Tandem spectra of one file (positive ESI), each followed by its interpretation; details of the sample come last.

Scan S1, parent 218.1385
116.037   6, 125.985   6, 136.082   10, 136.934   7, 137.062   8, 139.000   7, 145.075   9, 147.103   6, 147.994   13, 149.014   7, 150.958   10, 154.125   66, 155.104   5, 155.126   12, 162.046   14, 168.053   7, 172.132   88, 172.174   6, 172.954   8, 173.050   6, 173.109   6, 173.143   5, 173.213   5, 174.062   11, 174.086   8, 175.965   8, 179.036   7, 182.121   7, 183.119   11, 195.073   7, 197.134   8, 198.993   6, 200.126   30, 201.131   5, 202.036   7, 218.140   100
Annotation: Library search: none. No confident formula. Mass differences fit CH2O2 to 172.132. By mass alone: 145.075 C9H9N2+. RT 116 s.

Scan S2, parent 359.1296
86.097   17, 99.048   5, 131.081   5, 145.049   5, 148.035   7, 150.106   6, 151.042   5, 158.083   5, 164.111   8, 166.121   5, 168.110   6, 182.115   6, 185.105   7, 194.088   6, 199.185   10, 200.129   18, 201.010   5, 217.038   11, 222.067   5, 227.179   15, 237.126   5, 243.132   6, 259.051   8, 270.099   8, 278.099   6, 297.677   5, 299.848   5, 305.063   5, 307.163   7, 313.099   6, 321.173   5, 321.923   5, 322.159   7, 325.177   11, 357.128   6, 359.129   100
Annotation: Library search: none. No confident formula. By mass alone: 131.081 C5H11N2O2+, 86.097 C5H12N+. RT 117 s.

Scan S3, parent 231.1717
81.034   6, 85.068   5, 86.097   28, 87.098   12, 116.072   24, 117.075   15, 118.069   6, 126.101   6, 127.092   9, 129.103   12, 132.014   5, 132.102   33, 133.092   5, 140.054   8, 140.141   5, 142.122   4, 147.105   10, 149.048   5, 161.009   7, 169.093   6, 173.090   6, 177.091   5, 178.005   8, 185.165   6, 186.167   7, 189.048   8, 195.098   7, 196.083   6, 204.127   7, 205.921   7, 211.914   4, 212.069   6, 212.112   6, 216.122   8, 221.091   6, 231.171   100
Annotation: Best ion formula, uncertain: C11H23N2O3+. A better scan would help confirm this. RT 119 s.

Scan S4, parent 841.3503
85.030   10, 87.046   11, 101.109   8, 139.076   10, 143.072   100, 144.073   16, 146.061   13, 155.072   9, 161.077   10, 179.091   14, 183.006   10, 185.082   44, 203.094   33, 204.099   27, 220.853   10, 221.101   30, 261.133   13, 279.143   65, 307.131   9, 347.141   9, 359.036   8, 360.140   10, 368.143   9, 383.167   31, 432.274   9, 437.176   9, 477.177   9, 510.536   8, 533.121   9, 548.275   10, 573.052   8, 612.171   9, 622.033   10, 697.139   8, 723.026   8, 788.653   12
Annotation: Best ion formula, uncertain: C33H61O24+. A better scan would help confirm this. RT 120 s.

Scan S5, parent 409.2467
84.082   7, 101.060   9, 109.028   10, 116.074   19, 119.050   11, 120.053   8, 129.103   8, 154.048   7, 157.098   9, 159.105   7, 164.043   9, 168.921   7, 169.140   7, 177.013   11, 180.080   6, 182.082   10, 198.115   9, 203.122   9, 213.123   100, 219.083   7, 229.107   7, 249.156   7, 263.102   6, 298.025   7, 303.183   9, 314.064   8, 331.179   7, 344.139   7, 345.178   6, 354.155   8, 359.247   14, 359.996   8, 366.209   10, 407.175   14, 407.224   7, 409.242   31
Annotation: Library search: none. No confident formula. By mass alone: 129.103 C6H13N2O+, 101.060 C5H9O2+, 84.082 C5H10N+. RT 121 s.

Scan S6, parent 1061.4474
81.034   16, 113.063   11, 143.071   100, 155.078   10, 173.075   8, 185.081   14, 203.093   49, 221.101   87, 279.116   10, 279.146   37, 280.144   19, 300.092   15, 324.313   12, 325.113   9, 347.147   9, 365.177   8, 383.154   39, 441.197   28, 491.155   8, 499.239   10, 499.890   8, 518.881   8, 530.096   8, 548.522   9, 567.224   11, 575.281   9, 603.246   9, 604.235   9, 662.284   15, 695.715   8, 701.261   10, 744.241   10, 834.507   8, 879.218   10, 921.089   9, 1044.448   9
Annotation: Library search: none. No confident formula. By mass alone: 143.071 C7H11O3+, 81.034 C5H5O+. RT 124 s.

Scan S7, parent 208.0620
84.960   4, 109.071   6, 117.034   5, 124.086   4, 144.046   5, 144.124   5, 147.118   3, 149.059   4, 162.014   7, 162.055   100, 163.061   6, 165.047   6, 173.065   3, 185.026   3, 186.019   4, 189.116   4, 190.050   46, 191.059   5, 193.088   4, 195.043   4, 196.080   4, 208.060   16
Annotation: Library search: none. No confident formula. Mass differences fit H2O to 190.050, CH2O2 to 162.055. RT 125 s.

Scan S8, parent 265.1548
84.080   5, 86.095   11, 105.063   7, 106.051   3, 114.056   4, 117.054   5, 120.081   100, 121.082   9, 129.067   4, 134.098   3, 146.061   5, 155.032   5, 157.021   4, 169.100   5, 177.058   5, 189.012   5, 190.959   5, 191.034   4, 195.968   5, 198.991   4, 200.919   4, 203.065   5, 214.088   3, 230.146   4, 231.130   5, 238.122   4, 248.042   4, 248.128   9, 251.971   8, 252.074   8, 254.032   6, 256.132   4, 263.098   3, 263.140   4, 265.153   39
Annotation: Ion C14H21N2O3+, likely [M+H]+ of C14H20N2O3; structure open. RT 127 s.
Peak assignments: 84.080 C5H10N+; 86.095 C5H12N+; 114.056 C5H8NO2+; 117.054 C5H9O3+; 120.081 C8H10N+; 169.100 C13H13+ loss of CH8N2O3; 248.128 C14H18NO3+ loss of NH3; 265.153 C14H21N2O3+ (precursor)

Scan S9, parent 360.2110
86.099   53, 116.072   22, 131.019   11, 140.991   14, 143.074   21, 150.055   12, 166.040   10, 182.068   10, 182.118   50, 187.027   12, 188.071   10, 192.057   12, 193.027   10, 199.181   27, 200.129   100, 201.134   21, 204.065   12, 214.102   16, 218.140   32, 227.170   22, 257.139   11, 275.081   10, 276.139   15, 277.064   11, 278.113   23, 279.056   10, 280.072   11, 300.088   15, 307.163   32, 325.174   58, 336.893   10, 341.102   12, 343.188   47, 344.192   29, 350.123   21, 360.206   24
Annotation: Best ion formula, uncertain: C16H30N3O6+. A better scan would help confirm this. RT 127 s.
Peak assignments: 143.074 C10H9N+•; 150.055 C8H8NO2+; 182.068 C8H10N2O3+•; 182.118 C10H16NO2+; 188.071 C11H10NO2+; 192.057 C14H8O+•; 199.181 C11H23N2O+; 200.129 C10H18NO3+; 214.102 C5H16N3O6+; 218.140 C13H18N2O+•; 257.139 C13H21O5+; 307.163 C16H23N2O4+ loss of 2 H2O + NH3; 325.174 C16H25N2O5+ loss of H2O + NH3; 343.188 C16H27N2O6+ loss of NH3; 344.192 C16H28N2O6+•
Structure candidates for C16H29N3O6 [M+H]+, most likely first: Leu-Leu-Asp, CC(C)CC(N)C(=O)NC(CC(C)C)C(=O)NC(CC(=O)O)C(=O)O (6%); Leu-Asp-Leu, CC(C)CC(N)C(=O)NC(CC(=O)O)C(=O)NC(CC(C)C)C(=O)O (3%); Ile-Leu-Asp, CCC(C)C(N)C(=O)NC(CC(C)C)C(=O)NC(CC(=O)O)C(=O)O (3%); something else (88%)

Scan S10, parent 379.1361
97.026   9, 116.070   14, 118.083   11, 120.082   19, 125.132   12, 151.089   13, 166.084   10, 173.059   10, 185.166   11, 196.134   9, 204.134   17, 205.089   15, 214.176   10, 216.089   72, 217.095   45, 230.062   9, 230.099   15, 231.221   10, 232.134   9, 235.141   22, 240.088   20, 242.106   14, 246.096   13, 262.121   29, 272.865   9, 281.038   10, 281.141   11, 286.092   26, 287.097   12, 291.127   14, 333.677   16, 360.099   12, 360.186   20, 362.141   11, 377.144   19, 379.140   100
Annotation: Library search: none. No confident formula. By mass alone: 125.132 C9H17+, 116.070 C5H10NO2+. RT 132 s.

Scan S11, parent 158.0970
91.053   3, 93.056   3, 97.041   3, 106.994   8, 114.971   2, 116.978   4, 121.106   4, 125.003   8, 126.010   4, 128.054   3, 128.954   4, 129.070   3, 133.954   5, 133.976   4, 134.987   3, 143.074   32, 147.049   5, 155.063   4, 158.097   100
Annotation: Best ion formula, uncertain: C11H12N+. RT 133 s.

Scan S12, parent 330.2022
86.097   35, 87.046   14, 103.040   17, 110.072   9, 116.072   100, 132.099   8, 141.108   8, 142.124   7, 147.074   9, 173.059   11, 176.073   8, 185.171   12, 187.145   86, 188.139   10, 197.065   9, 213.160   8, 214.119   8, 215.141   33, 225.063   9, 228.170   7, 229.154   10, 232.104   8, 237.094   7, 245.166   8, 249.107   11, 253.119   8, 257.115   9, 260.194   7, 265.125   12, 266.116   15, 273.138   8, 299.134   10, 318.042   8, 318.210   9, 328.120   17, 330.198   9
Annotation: Best ion formula, uncertain: C15H28N3O5+. A better scan would help confirm this. RT 134 s.

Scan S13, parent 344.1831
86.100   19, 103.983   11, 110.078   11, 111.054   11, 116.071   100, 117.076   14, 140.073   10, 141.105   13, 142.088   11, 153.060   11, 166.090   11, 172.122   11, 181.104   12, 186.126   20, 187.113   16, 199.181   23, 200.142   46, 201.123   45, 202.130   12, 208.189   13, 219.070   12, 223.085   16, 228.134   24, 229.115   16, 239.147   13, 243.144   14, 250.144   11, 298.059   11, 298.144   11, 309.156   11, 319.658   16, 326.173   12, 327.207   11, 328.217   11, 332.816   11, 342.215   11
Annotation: Best ion formula, uncertain: C15H26N3O6+. A better scan would help confirm this. RT 136 s.

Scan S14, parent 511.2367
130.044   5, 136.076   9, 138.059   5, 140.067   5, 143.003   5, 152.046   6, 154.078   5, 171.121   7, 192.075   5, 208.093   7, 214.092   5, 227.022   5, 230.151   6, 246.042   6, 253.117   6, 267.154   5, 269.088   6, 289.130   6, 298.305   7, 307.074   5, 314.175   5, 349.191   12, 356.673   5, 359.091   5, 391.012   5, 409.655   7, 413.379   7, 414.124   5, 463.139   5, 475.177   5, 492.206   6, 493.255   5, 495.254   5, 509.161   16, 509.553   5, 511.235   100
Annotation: Best ion formula, uncertain: C20H40NaO13+. This ion alone may not settle the call. RT 137 s.

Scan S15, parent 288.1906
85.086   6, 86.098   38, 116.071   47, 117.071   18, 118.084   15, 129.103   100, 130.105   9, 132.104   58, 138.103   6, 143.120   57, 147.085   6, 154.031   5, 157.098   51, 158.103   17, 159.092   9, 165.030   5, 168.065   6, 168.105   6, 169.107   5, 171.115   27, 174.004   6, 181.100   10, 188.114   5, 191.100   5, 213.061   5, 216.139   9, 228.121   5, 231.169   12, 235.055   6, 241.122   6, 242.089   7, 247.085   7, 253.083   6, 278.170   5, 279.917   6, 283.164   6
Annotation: Composition C13H26N3O4+; not identified further. A better scan would help confirm this. RT 140 s.

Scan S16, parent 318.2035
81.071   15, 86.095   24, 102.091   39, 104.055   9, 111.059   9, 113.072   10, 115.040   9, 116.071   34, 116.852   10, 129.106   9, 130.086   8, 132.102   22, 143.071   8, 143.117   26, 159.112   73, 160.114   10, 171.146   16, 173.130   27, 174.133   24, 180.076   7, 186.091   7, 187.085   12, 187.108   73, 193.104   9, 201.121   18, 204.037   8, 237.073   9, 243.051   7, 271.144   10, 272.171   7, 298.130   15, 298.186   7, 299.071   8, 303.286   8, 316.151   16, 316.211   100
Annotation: Ion C14H28N3O5+, likely [M+H]+ of C14H27N3O5; structure open. A better scan would help confirm this. RT 140 s.
Peak assignments: 81.071 C6H9+; 86.095 C5H12N+; 102.091 C5H12NO+; 113.072 C5H9N2O+; 116.071 C5H10NO2+; 130.086 C6H12NO2+; 132.102 C6H14NO2+; 143.117 C7H15N2O+; 159.112 C7H15N2O2+; 186.091 C12H12NO+; 187.085 C11H11N2O+; 187.108 C8H15N2O3+
Structure candidates for C14H27N3O5 [M+H]+, most likely first: Ser-Val-Ile, CCC(C)C(NC(=O)C(NC(=O)C(N)CO)C(C)C)C(=O)O (15%); Ser-Val-Leu, CC(C)CC(NC(=O)C(NC(=O)C(N)CO)C(C)C)C(=O)O (10%); Leu-Ser-Val, CC(C)CC(N)C(=O)NC(CO)C(=O)NC(C(=O)O)C(C)C (4%); Ser-Leu-Val, CC(C)CC(NC(=O)C(N)CO)C(=O)NC(C(=O)O)C(C)C (3%); something else (68%)

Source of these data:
Source: Homo sapiens
Mass spectrometer: maXis
Study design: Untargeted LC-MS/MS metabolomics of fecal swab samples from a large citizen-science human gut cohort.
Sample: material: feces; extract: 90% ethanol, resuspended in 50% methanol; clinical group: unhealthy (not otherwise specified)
Title: AmericanGut3K dataset
